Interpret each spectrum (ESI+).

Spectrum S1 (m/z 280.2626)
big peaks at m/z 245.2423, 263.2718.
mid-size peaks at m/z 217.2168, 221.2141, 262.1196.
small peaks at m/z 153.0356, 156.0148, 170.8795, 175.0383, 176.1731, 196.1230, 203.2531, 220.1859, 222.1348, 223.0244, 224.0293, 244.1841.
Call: Ion formula C18H34NO+; adduct and structure open. This scan alone may not settle the call. Some main peaks are unassigned, so the spectrum may be mixed. Observed at 83.6 min.

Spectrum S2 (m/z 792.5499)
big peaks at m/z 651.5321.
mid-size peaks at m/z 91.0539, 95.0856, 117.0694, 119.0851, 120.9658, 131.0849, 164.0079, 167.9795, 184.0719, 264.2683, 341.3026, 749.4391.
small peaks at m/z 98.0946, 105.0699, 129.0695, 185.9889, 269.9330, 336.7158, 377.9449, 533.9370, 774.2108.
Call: Ion formula C45H79NO8P+; adduct and structure open. Observed at 83.8 min.

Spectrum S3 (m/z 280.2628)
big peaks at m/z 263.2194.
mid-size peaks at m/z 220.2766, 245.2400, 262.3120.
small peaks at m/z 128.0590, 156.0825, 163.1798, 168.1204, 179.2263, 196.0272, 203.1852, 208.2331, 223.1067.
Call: Ion formula C18H34NO+; adduct and structure open. This scan alone may not settle the call. Some main peaks are unassigned, so the spectrum may be mixed. Observed at 84.8 min.

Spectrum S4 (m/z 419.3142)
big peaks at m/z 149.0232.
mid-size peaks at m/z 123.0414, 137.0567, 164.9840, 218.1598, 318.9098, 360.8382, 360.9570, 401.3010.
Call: Likely formula C26H42O4 ([M+H]+, ion C26H43O4+). Observed at 84.4 min.

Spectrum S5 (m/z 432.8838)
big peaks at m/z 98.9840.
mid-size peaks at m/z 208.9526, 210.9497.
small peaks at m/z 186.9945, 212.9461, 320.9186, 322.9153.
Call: Likely inorganic or metal-containing ion. Confidence 0.80. Observed at 84.8 min.

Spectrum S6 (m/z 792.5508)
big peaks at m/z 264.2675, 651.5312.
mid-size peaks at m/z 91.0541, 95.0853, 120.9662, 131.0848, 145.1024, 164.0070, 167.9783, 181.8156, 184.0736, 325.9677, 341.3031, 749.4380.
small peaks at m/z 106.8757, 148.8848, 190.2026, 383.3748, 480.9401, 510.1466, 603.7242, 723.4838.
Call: Ion formula C45H79NO8P+; adduct and structure open. This scan alone may not settle the call. Observed at 84.9 min.

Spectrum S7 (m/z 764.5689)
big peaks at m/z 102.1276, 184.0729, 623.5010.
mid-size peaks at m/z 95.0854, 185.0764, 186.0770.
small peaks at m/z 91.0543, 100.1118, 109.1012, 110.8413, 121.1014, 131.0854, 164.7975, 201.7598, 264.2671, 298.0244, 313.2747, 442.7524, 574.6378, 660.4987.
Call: Fragments with one fitting formula: 102.1276 C6H16N+, 100.1118 C6H14N+, 95.0854 C7H11+. No confident formula. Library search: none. Observed at 84.7 min.

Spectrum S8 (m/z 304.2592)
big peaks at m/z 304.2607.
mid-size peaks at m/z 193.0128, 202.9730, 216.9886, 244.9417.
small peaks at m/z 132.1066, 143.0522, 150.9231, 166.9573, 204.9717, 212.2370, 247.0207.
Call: Ion formula probably C18H35NNaO+. This ion alone may not settle the call. Observed at 84.4 min.

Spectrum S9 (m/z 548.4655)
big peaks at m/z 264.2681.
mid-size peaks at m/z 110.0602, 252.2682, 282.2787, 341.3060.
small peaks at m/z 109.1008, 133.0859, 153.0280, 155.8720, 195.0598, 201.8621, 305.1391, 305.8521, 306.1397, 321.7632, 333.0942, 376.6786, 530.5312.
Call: Ion formula C34H62NO4+; adduct and structure open. This scan alone may not settle the call. Confidence 0.98. Observed at 84.0 min.
Peak formulas, by exact mass: 341.3060 C21H41O3+; 282.2787 C18H36NO+; 264.2681 C18H34N+; 252.2682 C17H34N+; 110.0602 C6H8NO+; 109.1008 C8H13+

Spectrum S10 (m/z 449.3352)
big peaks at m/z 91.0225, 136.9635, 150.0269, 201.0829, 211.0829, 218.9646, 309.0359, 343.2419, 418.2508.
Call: Ion formula probably C26H45N2O4+. This scan alone may not settle the call. Observed at 83.8 min.

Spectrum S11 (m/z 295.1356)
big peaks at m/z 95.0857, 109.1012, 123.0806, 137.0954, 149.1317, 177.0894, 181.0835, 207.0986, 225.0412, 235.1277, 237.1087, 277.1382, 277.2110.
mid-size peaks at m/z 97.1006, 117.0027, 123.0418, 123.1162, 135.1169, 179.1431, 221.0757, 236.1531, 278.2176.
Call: Fragments with one fitting formula: 149.1317 C11H17+, 135.1169 C10H15+, 123.1162 C9H15+, 123.0806 C8H11O+, 109.1012 C8H13+, 97.1006 C7H13+, 95.0857 C7H11+. No confident formula. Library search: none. Observed at 84.5 min.

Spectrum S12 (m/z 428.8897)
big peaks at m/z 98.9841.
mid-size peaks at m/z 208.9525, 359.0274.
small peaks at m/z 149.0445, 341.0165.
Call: [M+H]+ of C9H15Cl6O4P; probably Tris(1,3-dichloro-2-propyl) phosphate, O=P(OC(CCl)CCl)(OC(CCl)CCl)OC(CCl)CCl or a near isomer. Confidence 0.77. Observed at 83.4 min.
Candidates for C9H15Cl6O4P [M+H]+, with the chance of each: Tris(1,3-dichloro-2-propyl) phosphate, O=P(OC(CCl)CCl)(OC(CCl)CCl)OC(CCl)CCl (49%); not listed (51%)
Peak formulas, by exact mass: 208.9525 C3H8Cl2O4P+

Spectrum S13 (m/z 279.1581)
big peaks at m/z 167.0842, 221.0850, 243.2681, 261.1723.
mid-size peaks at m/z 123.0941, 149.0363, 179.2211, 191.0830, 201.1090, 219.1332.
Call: Ion formula C16H23O4+; adduct and structure open. This scan alone may not settle the call. Some main peaks are unassigned, so the spectrum may be mixed. Observed at 83.7 min.

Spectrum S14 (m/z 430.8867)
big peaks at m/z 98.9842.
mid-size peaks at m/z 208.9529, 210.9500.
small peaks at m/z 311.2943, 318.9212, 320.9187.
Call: Likely inorganic or metal-containing ion. Confidence 0.80. Observed at 84.0 min.

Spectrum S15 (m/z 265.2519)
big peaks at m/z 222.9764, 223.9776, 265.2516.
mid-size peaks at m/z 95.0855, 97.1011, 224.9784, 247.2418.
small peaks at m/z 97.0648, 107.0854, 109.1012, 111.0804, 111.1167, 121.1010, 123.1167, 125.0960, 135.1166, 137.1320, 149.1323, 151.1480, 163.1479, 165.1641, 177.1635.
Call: Ion formula C18H33O+; adduct and structure open. Observed at 83.7 min.

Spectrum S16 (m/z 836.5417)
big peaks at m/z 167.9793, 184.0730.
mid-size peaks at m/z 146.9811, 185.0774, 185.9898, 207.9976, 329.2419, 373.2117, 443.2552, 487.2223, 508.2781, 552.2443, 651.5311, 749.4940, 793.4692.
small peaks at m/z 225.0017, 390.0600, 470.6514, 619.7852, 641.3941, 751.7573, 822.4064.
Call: Ion formula probably C46H79NO10P+. Confidence 0.55. Observed at 84.1 min.
Peak formulas, by exact mass: 443.2552 C23H40O6P+; 373.2117 C19H34O5P+; 225.0017 C9H5O7+; 184.0730 C5H15NO4P+

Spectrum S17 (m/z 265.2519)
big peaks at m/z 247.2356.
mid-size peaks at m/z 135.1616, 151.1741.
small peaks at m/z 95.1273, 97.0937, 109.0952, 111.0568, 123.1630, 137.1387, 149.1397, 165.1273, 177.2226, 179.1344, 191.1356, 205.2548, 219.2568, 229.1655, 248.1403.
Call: Ion formula C18H33O+; adduct and structure open. This scan alone may not settle the call. Some main peaks are unassigned, so the spectrum may be mixed. Observed at 84.9 min.

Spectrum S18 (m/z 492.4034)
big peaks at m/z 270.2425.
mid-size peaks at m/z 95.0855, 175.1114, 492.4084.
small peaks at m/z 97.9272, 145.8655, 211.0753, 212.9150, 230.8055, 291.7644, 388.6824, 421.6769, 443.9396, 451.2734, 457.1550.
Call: Ion formula probably C30H54NO4+. Confidence 0.55. Observed at 84.3 min.
Peak formulas, by exact mass: 492.4084 C30H54NO4+ (precursor); 270.2425 C16H32NO2+; 175.1114 C12H15O+; 95.0855 C7H11+

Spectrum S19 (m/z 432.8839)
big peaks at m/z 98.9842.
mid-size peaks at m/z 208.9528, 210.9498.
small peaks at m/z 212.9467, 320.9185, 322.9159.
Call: Likely inorganic or metal-containing ion. Confidence 0.80. Observed at 83.7 min.

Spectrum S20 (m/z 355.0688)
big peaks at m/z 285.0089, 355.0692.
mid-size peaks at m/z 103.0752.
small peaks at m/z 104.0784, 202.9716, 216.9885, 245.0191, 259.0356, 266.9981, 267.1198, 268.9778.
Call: Likely siloxane background ion. Confidence 0.95. Observed at 84.5 min.

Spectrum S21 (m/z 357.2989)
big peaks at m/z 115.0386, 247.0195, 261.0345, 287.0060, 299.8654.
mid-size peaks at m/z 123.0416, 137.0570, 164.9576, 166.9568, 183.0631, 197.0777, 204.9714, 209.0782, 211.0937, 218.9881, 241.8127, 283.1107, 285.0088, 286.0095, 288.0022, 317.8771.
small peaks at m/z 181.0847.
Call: Likely formula C21H40O4 ([M+H]+, ion C21H41O4+). Observed at 83.5 min.

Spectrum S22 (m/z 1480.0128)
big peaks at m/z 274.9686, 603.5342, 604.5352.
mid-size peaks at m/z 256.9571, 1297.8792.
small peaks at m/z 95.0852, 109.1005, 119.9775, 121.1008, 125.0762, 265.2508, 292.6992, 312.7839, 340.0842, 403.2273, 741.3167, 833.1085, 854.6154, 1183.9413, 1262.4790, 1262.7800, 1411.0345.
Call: Fragments with one fitting formula: 121.1008 C9H13+, 109.1005 C8H13+, 95.0852 C7H11+. No confident formula. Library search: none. Observed at 84.7 min.

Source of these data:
Sample origin: Mus musculus
Mass spectrometer: LTQ Orbitrap Velos
Time: 2 days
Method: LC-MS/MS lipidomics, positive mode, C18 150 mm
Extract: MPLEx chloroform/methanol, lipid phase
Material: brain cortex
Strain: C57BL/6J
Treatment: West Nile virus E218A mutant
Title: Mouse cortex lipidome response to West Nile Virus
Tags: omics, lipidomics, WNV
MassIVE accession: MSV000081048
